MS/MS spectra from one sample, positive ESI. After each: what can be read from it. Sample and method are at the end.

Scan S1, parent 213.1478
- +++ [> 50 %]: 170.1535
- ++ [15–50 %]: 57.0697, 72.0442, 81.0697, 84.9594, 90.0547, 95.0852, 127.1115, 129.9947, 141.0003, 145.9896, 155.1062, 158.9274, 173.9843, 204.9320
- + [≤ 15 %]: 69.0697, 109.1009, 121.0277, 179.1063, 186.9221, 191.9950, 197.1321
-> Likely formula C12H20O3 ([M+H]+, ion C12H21O3+). Some main peaks are unassigned, so the spectrum may be mixed. Elutes at 987 s.

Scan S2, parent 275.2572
- +++ [> 50 %]: 57.0697 [C4H9+], 71.0853 [C5H11+], 89.0594, 107.0699 [C4H11O3+ (C12H24 lost)]
- ++ [15–50 %]: 85.1009 [C6H13+ (C10H22O3 lost)]
- + [≤ 15 %]: 59.0490 [C3H7O+], 73.0283 [C3H5O2+], 84.9595, 95.0853 [C7H11+ (C9H24O3 lost)], 99.1165 [C7H15+ (C9H20O3 lost)], 101.0594, 109.1010, 208.8826, 210.9211, 212.1634, 220.9050, 225.8854, 226.8933, 248.8996, 251.8851, 252.8720, 266.9107
-> [M+H]+ of C16H34O3; probably 2-(2-dodecoxyethoxy)ethanol, CCCCCCCCCCCCOCCOCCO or a near isomer. (p = 0.77). Elutes at 991 s.
Ranked candidates for C16H34O3 [M+H]+: 2-(2-dodecoxyethoxy)ethanol, CCCCCCCCCCCCOCCOCCO 0.77; other 0.23

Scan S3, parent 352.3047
- +++ [> 50 %]: 101.0594 [C5H9O2+]
- ++ [15–50 %]: 59.0490 [C3H7O+], 87.0437 [C4H7O2+], 89.0594, 115.0750 [C6H11O2+], 133.0855
- + [≤ 15 %]: 57.0697 [C4H9+], 71.0854 [C5H11+], 73.0282 [C3H5O2+], 74.0962, 85.1010 [C6H13+], 97.0645, 102.0627, 177.1117, 195.1221 [C8H19O5+ (C10H23N lost)], 227.2004, 228.2035, 264.8724, 335.2778
-> Tentatively 2-[2-[2-(2-decoxyethoxy)ethoxy]ethoxy]ethanol, CCCCCCCCCCOCCOCCOCCOCCO or a related isomer (C18H38O5, [M+NH4]+). (p = 0.51). Elutes at 986 s.

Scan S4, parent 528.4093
- +++ [> 50 %]: 59.0490 [C3H7O+], 117.0906 [C6H13O2+]
- ++ [15–50 %]: 89.0594 [C4H9O2+], 133.0855
- + [≤ 15 %]: 57.0333 [C3H5O+], 73.0282 [C3H5O2+], 74.0962, 80.0543, 85.0644, 87.0436 [C4H7O2+], 87.0620, 99.0801 [C6H11O+], 101.0594 [C5H9O2+], 101.0956, 102.0671, 103.0749 [C5H11O2+], 115.0752 [C6H11O2+], 157.1218, 175.1325 [C9H19O3+], 177.1118 [C8H17O4+], 452.1637, 454.8160
-> Likely formula C26H54O9 ([M+NH4]+, ion C26H58NO9+). Class: Organooxygen compounds. (p = 0.88). Elutes at 994 s.
Ranked candidates for C26H54O9 [M+NH4]+: CCOC(C)COC(C)COC(C)COC(C)COC(C)COC(C)COC(C)COC(C)CO 0.18; CCOCC(C)OCC(C)OCC(C)OCC(C)OCC(C)OCC(C)OCC(C)OCC(C)O 0.18; other 0.64

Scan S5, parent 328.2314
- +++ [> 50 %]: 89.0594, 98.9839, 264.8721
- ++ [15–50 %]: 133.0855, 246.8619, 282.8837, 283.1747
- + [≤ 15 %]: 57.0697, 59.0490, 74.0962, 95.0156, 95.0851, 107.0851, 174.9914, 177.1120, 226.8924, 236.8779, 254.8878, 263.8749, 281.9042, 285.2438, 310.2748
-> Best ion formula, uncertain: C14H34NO7+. Some main peaks are unassigned, so the spectrum may be mixed. Elutes at 995 s.

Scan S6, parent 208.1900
- +++ [> 50 %]: 73.0646 [C4H9O+ (C6H17NO2 lost)]
- ++ [15–50 %]: 59.0490 [C3H7O+ (C7H19NO2 lost)]
- + [≤ 15 %]: 57.0333 [C3H5O+ (C7H21NO2 lost)], 74.0679, 131.1062, 162.9557
-> Likely formula C10H22O3 ([M+NH4]+, ion C10H26NO3+). (p = 0.89). Elutes at 985 s.

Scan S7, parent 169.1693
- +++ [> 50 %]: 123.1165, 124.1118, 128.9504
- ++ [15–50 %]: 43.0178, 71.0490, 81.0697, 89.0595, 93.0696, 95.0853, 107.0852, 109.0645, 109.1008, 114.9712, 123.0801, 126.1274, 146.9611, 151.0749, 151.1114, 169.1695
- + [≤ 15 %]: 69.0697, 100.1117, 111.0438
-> Best ion formula, uncertain: C10H21N2+. Elutes at 984 s.

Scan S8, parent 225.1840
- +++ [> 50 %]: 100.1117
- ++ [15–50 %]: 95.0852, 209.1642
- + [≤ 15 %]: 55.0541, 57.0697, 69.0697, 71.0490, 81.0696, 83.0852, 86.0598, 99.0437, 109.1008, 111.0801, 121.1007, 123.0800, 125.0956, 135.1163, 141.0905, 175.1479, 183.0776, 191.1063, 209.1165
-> Likely formula C14H24O2 ([M+H]+, ion C14H25O2+). Some main peaks are unassigned, so the spectrum may be mixed. Elutes at 991 s.

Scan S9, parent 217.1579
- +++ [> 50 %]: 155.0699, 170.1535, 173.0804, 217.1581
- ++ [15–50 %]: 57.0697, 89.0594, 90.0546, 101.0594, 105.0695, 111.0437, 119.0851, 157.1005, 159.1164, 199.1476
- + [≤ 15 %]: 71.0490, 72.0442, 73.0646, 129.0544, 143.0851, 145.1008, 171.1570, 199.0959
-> Best ion formula, uncertain: C15H21O+. Some main peaks are unassigned, so the spectrum may be mixed. Elutes at 995 s.

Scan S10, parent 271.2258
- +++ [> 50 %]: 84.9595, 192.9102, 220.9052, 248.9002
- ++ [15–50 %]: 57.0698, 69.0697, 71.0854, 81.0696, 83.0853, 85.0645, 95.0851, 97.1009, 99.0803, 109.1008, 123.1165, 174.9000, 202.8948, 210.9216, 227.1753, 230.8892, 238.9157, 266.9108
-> Ion formula C16H31O3+; adduct and structure open. Another ion of the same compound would help confirm this. Some main peaks are unassigned, so the spectrum may be mixed. Elutes at 991 s.

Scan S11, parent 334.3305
- +++ [> 50 %]: 57.0697 [C4H9+], 71.0853 [C5H11+], 89.0594
- ++ [15–50 %]: 59.0490 [C3H7O+], 73.0282 [C3H5O2+], 85.1009 [C6H13+], 87.0437 [C4H7O2+], 133.0854, 227.2001
- + [≤ 15 %]: 69.0697 [C5H9+], 73.0645 [C4H9O+], 74.0963, 99.1166 [C7H15+], 107.0700 [C4H11O3+], 115.0751 [C6H11O2+], 151.0961, 195.1225, 228.2033, 237.9077, 288.8395, 306.8496, 311.8560
-> Likely formula C19H40O3 ([M+NH4]+, ion C19H44NO3+). (p = 0.79). Elutes at 987 s.
Ranked candidates for C19H40O3 [M+NH4]+: 2-(2-pentadecoxyethoxy)ethanol, CCCCCCCCCCCCCCCOCCOCCO 0.46; other 0.54

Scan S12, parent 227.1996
- +++ [> 50 %]: 100.1118
- ++ [15–50 %]: 57.0697 [C4H9+ (C10H18O2 lost)], 69.0697 [C5H9+ (C9H18O2 lost)], 81.0697 [C6H9+ (C8H18O2 lost)], 83.0853 [C6H11+ (C8H16O2 lost)], 95.0852 [C7H11+ (C7H16O2 lost)], 97.1007 [C7H13+ (C7H14O2 lost)], 109.1009 [C8H13+ (C6H14O2 lost)], 175.1478 [C13H19+ (CH8O2 lost)], 183.0778, 209.1643, 227.1998 [precursor]
- + [≤ 15 %]: 55.0541 [C4H7+ (C10H20O2 lost)], 71.0854 [C5H11+ (C9H16O2 lost)], 101.1151, 123.0803 [C8H11O+ (C6H16O lost)], 133.1007, 155.0463, 163.9639, 164.9816, 193.1581 [C13H21O+ (CH6O lost)], 210.1674
-> Ion formula C14H27O2+; adduct and structure open. May be an in-source fragment. (p = 1.00). Elutes at 983 s.

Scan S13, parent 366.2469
- +++ [> 50 %]: 101.0593 [C5H9O2+]
- ++ [15–50 %]: 59.0490 [C3H7O+], 73.0282 [C3H5O2+], 87.0437 [C4H7O2+]
- + [≤ 15 %]: 57.0334, 57.0697 [C4H9+], 74.0962, 99.0801, 105.0695, 117.0905 [C6H13O2+], 327.1833, 345.1939
-> Likely formula C17H32O7 ([M+NH4]+, ion C17H36NO7+). (p = 0.79). Elutes at 993 s.

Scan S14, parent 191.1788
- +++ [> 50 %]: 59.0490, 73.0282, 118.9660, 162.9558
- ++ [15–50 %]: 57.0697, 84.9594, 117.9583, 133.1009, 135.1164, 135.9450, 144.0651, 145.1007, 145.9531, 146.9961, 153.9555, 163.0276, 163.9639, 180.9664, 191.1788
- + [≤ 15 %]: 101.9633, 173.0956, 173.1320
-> Best ion formula, uncertain: C14H23+. The call may need more than this one scan. Some main peaks are unassigned, so the spectrum may be mixed. Elutes at 993 s.

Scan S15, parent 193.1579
- +++ [> 50 %]: 46.0650, 59.0490 [C3H7O+ (C10H14 lost)]
- ++ [15–50 %]: 57.0697 [C4H9+ (C9H12O lost)], 133.1008, 135.1165 [C10H15+ (C3H6O lost)], 175.1477 [C13H19+ (H2O lost)], 193.1581 [precursor]
- + [≤ 15 %]: 57.0333 [C3H5O+ (C10H16 lost)], 73.0282, 81.0696 [C6H9+ (C7H12O lost)], 87.0438, 93.0696 [C7H9+ (C6H12O lost)], 95.0851 [C7H11+ (C6H10O lost)], 105.0696 [C8H9+ (C5H12O lost)], 107.0853 [C8H11+ (C5H10O lost)], 109.1009 [C8H13+ (C5H8O lost)], 119.0851 [C9H11+ (C4H10O lost)], 135.0801 [C9H11O+ (C4H10 lost)], 147.1165 [C11H15+ (C2H6O lost)], 151.1112 [C10H15O+ (C3H6 lost)], 167.0555, 175.1111
-> Likely formula C13H20O ([M+H]+, ion C13H21O+). (p = 0.80). Elutes at 988 s.

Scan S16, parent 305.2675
- +++ [> 50 %]: 57.0697 [C4H9+], 89.0594, 253.8800
- ++ [15–50 %]: 59.0490 [C3H7O+], 71.0854 [C5H11+], 85.1010 [C6H13+], 87.0437 [C4H7O2+], 107.0701 [C4H11O3+ (C13H26O lost)], 111.1164 [C8H15+ (C9H22O4 lost)], 133.0856, 199.1688, 208.0024, 227.2004 [C14H27O2+ (C3H10O2 lost)], 230.0594, 235.8697
- + [≤ 15 %]: 69.0696 [C5H9+], 171.1378, 217.8795, 221.8745, 248.0703, 264.8712, 276.8956
-> Likely formula C17H36O4 ([M+H]+, ion C17H37O4+). (p = 0.97). Elutes at 988 s.
Ranked candidates for C17H36O4 [M+H]+: 2-[2-(2-undecoxyethoxy)ethoxy]ethanol, CCCCCCCCCCCOCCOCCOCCO 0.16; other 0.84

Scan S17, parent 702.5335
- +++ [> 50 %]: 89.0594 [C4H9O2+], 133.0855
- ++ [15–50 %]: 87.0437 [C4H7O2+], 99.0802 [C6H11O+], 117.0907 [C6H13O2+], 177.1118 [C8H17O4+]
- + [≤ 15 %]: 81.0698 [C6H9+], 85.0645 [C5H9O+], 87.0618, 90.0628, 97.0646 [C6H9O+], 100.9915, 101.0594 [C5H9O2+], 102.0673, 103.0751 [C5H11O2+], 109.0751, 115.0749 [C6H11O2+], 124.0803, 129.0907 [C7H13O2+], 131.0698 [C6H11O3+], 147.1013 [C7H15O3+], 175.1325 [C9H19O3+]
-> Likely formula C35H72O12 ([M+NH4]+, ion C35H76NO12+). (p = 0.78). Elutes at 986 s.

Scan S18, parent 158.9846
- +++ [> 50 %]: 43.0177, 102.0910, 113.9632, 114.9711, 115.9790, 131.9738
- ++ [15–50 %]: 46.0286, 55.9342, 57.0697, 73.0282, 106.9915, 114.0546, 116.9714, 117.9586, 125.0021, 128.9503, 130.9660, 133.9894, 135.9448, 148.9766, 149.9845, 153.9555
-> Reads as iron adduct ion (FeC3H7N2O2+). (p = 0.97). Elutes at 993 s.

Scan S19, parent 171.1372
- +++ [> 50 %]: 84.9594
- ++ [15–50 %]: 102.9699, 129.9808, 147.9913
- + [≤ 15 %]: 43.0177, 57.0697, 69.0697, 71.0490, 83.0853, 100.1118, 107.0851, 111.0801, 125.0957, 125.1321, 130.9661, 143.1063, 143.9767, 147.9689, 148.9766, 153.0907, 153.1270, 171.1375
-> Likely formula C10H18O2 ([M+H]+, ion C10H19O2+). Some main peaks are unassigned, so the spectrum may be mixed. Elutes at 981 s.

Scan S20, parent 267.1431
- +++ [> 50 %]: 73.0282 [C3H5O2+ (C8H18O5 lost)], 89.0594 [C4H9O2+ (C7H14O5 lost)]
- ++ [15–50 %]: 98.9838, 133.0856, 195.1221 [C8H19O5+ (C3H4O2 lost)]
- + [≤ 15 %]: 57.0697 [C4H9+], 59.0490 [C3H7O+], 71.0489 [C4H7O+ (C7H16O6 lost)], 81.0696 [C6H9+ (C5H14O7 lost)], 87.0437 [C4H7O2+ (C7H16O5 lost)], 97.0645 [C6H9O+ (C5H14O6 lost)], 99.0437 [C5H7O2+ (C6H16O5 lost)], 107.0852 [C8H11+ (C3H12O7 lost)], 115.0749 [C6H11O2+ (C5H12O5 lost)], 121.0645 [C8H9O+ (C3H14O6 lost)], 123.0799 [C8H11O+ (C3H12O6 lost)], 133.1009, 163.1115, 189.1272, 207.1380, 231.1378, 249.1479
-> Likely formula C11H22O7 ([M+H]+, ion C11H23O7+). (p = 0.80). Elutes at 991 s.

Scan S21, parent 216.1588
- +++ [> 50 %]: 155.0699, 170.1535 [C10H20NO+ (CH2O2 lost)], 173.0804
- ++ [15–50 %]: 57.0697 [C4H9+ (C7H13NO3 lost)], 71.0489 [C4H7O+ (C7H15NO2 lost)], 89.0594, 90.0546 [C3H8NO2+ (C8H14O lost)], 101.0594 [C5H9O2+ (C6H13NO lost)], 111.0437 [C6H7O2+ (C5H15NO lost)], 129.0543 [C6H9O3+ (C5H13N lost)], 199.1476
- + [≤ 15 %]: 72.0442 [C3H6NO+ (C8H16O2 lost)], 73.0646 [C4H9O+ (C7H13NO2 lost)], 105.0695 [C8H9+ (C3H13NO3 lost)], 107.0851 [C8H11+ (C3H11NO3 lost)], 119.0851 [C9H11+ (C2H11NO3 lost)], 143.0853, 145.1007 [C11H13+ (H9NO3 lost)], 157.1006, 159.1163, 161.0954, 199.0961
-> Likely formula C11H21NO3 ([M+H]+, ion C11H22NO3+). (p = 0.95). Elutes at 992 s.

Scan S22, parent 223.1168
- +++ [> 50 %]: 73.0282 [C3H5O2+ (C6H14O4 lost)], 89.0594 [C4H9O2+ (C5H10O4 lost)]
- ++ [15–50 %]: 59.0490 [C3H7O+ (C6H12O5 lost)], 73.0645 [C4H9O+ (C5H10O5 lost)], 133.0855, 147.9813
- + [≤ 15 %]: 87.0438 [C4H7O2+ (C5H12O4 lost)], 107.0851 [C8H11+ (CH8O6 lost)], 130.9660, 131.1062 [C7H15O2+ (C2H4O4 lost)], 135.1164, 137.0592, 149.0228, 155.9744, 156.9821, 163.1116, 177.9560, 195.1224 [C8H19O5+ (CO lost)], 200.9718, 205.1218, 205.1579, 207.0315
-> Tentatively 2-[2-[2-(2-hydroxyethoxy)ethoxy]ethoxy]ethyl formate, O=COCCOCCOCCOCCO (C9H18O6, [M+H]+). (p = 0.50). Elutes at 992 s.
Ranked candidates for C9H18O6 [M+H]+: 2-[2-[2-(2-hydroxyethoxy)ethoxy]ethoxy]ethyl formate, O=COCCOCCOCCOCCO 0.50; other 0.50

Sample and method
Organism: Archangium primigenium
MS platform: Orbitrap Fusion
Run details: method: Orbitrap Fusion
Title: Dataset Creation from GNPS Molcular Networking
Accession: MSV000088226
